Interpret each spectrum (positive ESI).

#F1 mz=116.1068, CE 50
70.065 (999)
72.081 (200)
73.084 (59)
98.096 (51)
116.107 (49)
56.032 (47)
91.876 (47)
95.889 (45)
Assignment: Ion formula C6H14NO+; adduct and structure open. A better scan would help confirm this. (p = 0.97) The spectrum may be mixed. It comes off at 551 s.
Assigned peaks: 116.107 = C6H14NO+ precursor | 98.096 = C6H12N+ | 72.081 = C4H10N+ | 70.065 = C4H8N+

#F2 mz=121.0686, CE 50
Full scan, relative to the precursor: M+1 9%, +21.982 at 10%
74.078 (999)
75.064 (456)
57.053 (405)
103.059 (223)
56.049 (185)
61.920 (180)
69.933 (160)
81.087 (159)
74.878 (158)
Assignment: Tentative composition C4H10NO3+. The selected precursor is its M+1 isotope peak. It comes off at 554 s.

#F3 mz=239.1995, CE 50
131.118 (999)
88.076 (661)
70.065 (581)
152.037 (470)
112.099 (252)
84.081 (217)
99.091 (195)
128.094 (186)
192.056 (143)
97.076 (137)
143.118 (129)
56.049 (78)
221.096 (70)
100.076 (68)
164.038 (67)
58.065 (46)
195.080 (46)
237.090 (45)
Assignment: Formula: undetermined. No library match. It comes off at 582 s.

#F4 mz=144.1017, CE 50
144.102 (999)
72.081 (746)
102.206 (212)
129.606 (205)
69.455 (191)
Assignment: Ion formula C7H14NO2+; adduct and structure open. Another ion of the same compound would help confirm this. (p = 0.93) The spectrum may be mixed. It comes off at 632 s.
Assigned peaks: 144.102 = C7H14NO2+ precursor | 72.081 = C4H10N+

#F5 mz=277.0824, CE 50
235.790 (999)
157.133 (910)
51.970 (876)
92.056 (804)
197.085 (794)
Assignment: Tentative composition C8H18N2NaO5S+. Another ion of the same compound would help confirm this. Some main peaks are unassigned, so the spectrum may be mixed. The spectrum may be mixed. It comes off at 639 s.

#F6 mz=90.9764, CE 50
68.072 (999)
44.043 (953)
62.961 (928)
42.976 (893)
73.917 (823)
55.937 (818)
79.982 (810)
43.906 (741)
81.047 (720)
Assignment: Likely inorganic or metal-containing ion. (p = 0.65). It comes off at 646 s.

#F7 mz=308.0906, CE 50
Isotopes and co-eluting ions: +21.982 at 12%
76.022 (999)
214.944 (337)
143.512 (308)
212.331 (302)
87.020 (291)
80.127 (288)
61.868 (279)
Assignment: Tentative composition C10H18N3O6S+. Some main peaks are unassigned, so the spectrum may be mixed. It comes off at 716 s.

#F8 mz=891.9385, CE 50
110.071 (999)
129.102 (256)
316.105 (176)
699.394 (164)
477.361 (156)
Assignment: Small ions: 129.102 C6H13N2O+, 110.071 C5H8N3+. Possible markers: 110.071 (histidine immonium). Formula: undetermined. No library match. The spectrum may be mixed. It comes off at 748 s.

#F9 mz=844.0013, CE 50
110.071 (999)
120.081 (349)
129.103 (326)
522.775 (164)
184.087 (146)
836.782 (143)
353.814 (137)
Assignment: Small ions: 129.103 C6H13N2O+, 120.081 C8H10N+, 110.071 C5H8N3+. Possible markers: 120.081 (phenylalanine immonium), 110.071 (histidine immonium). Formula: undetermined. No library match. The spectrum may be mixed. It comes off at 764 s.

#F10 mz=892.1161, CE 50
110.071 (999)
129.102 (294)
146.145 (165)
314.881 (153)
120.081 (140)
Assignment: Small ions: 129.102 C6H13N2O+, 110.071 C5H8N3+. Possible markers: 110.071 (histidine immonium). Formula: undetermined. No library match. The spectrum may be mixed. It comes off at 768 s.

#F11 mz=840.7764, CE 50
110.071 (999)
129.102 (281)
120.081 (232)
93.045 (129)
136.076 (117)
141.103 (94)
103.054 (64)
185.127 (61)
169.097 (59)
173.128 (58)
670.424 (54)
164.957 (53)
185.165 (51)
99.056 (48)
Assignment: Small ions: 169.097 C8H13N2O2+, 129.102 C6H13N2O+, 120.081 C8H10N+, 110.071 C5H8N3+, 103.054 C8H7+, 93.045 C5H5N2+. Possible markers: 120.081 (phenylalanine immonium), 110.071 (histidine immonium). Formula: undetermined. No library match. It comes off at 786 s.

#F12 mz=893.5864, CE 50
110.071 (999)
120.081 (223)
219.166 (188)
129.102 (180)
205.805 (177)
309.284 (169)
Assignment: Small ions: 129.102 C6H13N2O+, 120.081 C8H10N+, 110.071 C5H8N3+. Possible markers: 120.081 (phenylalanine immonium), 110.071 (histidine immonium). Formula: undetermined. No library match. It comes off at 787 s.

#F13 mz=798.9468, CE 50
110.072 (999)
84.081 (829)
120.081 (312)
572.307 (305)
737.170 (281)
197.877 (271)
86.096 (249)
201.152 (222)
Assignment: Small ions: 120.081 C8H10N+, 110.072 C5H8N3+, 86.096 C5H12N+, 84.081 C5H10N+. Possible markers: 120.081 (phenylalanine immonium), 110.072 (histidine immonium), 86.096 (leucine or isoleucine immonium). Formula: undetermined. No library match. It comes off at 787 s.

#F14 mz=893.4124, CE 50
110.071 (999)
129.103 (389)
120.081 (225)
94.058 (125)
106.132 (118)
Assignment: Small ions: 120.081 C8H10N+, 110.071 C5H8N3+. Possible markers: 120.081 (phenylalanine immonium), 110.071 (histidine immonium). Formula: undetermined. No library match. The spectrum may be mixed. It comes off at 792 s.

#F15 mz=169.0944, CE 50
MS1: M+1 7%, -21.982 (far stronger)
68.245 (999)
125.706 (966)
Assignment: Ion formula C6H14N2NaO2+; adduct and structure open. Another ion of the same compound would help confirm this. Some main peaks are unassigned, so the spectrum may be mixed. It comes off at 808 s.

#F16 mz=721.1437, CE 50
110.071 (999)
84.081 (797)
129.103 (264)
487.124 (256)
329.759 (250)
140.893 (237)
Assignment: Small ions: 110.071 C5H8N3+, 84.081 C5H10N+. Possible markers: 110.071 (histidine immonium), 84.081 (lysine or pipecolate immonium). Formula: undetermined. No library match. The spectrum may be mixed. It comes off at 808 s.

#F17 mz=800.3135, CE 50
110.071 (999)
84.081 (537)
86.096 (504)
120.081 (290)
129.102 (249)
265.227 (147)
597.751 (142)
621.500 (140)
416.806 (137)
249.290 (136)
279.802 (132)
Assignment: Small ions: 129.102 C6H13N2O+, 120.081 C8H10N+, 110.071 C5H8N3+, 86.096 C5H12N+, 84.081 C5H10N+. Possible markers: 120.081 (phenylalanine immonium), 110.071 (histidine immonium), 86.096 (leucine or isoleucine immonium). Formula: undetermined. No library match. The spectrum may be mixed. It comes off at 848 s.

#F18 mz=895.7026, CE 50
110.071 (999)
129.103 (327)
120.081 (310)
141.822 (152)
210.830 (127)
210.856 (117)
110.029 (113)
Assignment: Small ions: 120.081 C8H10N+, 110.071 C5H8N3+. Possible markers: 120.081 (phenylalanine immonium), 110.071 (histidine immonium). Formula: undetermined. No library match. The spectrum may be mixed. It comes off at 848 s.

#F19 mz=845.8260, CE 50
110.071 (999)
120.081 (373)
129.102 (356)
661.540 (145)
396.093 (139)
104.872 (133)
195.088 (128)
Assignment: Small ions: 129.102 C6H13N2O+, 120.081 C8H10N+, 110.071 C5H8N3+. Possible markers: 120.081 (phenylalanine immonium), 110.071 (histidine immonium). Formula: undetermined. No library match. It comes off at 869 s.

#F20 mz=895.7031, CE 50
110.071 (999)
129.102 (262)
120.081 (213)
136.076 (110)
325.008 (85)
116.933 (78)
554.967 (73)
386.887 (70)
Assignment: Small ions: 136.076 C8H10NO+, 129.102 C6H13N2O+, 110.071 C5H8N3+. Possible markers: 110.071 (histidine immonium). Formula: undetermined. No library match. It comes off at 872 s.

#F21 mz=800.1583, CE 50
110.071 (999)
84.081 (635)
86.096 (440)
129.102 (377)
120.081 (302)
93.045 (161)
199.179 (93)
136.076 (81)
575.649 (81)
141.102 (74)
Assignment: Small ions: 141.102 C7H13N2O+, 129.102 C6H13N2O+, 120.081 C8H10N+, 110.071 C5H8N3+, 93.045 C5H5N2+, 86.096 C5H12N+, 84.081 C5H10N+. Possible markers: 120.081 (phenylalanine immonium), 110.071 (histidine immonium), 86.096 (leucine or isoleucine immonium). Formula: undetermined. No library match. The spectrum may be mixed. It comes off at 880 s.

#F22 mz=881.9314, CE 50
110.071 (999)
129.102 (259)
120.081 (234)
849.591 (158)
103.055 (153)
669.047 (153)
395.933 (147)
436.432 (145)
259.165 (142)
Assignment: Small ions: 129.102 C6H13N2O+, 120.081 C8H10N+, 110.071 C5H8N3+. Possible markers: 120.081 (phenylalanine immonium), 110.071 (histidine immonium). Formula: undetermined. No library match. The spectrum may be mixed. It comes off at 914 s.

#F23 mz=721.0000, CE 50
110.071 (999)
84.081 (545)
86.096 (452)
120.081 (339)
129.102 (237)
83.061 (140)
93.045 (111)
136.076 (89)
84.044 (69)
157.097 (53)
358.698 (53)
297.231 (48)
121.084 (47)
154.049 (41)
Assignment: Small ions: 157.097 C7H13N2O2+, 136.076 C8H10NO+, 129.102 C6H13N2O+, 120.081 C8H10N+, 110.071 C5H8N3+, 93.045 C5H5N2+, 86.096 C5H12N+, 84.081 C5H10N+, 84.044 C4H6NO+, 83.061 C4H7N2+. Possible markers: 120.081 (phenylalanine immonium), 110.071 (histidine immonium), 86.096 (leucine or isoleucine immonium). Formula: undetermined. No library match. It comes off at 927 s.

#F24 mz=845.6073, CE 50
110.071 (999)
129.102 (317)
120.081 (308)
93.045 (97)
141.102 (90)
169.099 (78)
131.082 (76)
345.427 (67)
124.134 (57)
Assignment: Small ions: 141.102 C7H13N2O+, 131.082 C5H11N2O2+, 129.102 C6H13N2O+, 120.081 C8H10N+, 110.071 C5H8N3+, 93.045 C5H5N2+. Possible markers: 120.081 (phenylalanine immonium), 110.071 (histidine immonium). Formula: undetermined. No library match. It comes off at 928 s.

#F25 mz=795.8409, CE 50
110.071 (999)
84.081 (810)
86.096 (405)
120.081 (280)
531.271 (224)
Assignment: Small ions: 120.081 C8H10N+, 110.071 C5H8N3+, 86.096 C5H12N+, 84.081 C5H10N+. Possible markers: 120.081 (phenylalanine immonium), 110.071 (histidine immonium), 86.096 (leucine or isoleucine immonium). Formula: undetermined. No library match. The spectrum may be mixed. It comes off at 929 s.

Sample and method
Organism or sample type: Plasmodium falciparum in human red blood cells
Mass spectrometer: Thermo Orbitrap Exploris 240
This injection: time: 12 h; material: red blood cells; health: infected; strain: PfD7-GFP; dose: 41 µM; chromatography: HILIC; Atlantis Premier BEH Z-HILIC (100 x 2.1mm, 1.7um)
Data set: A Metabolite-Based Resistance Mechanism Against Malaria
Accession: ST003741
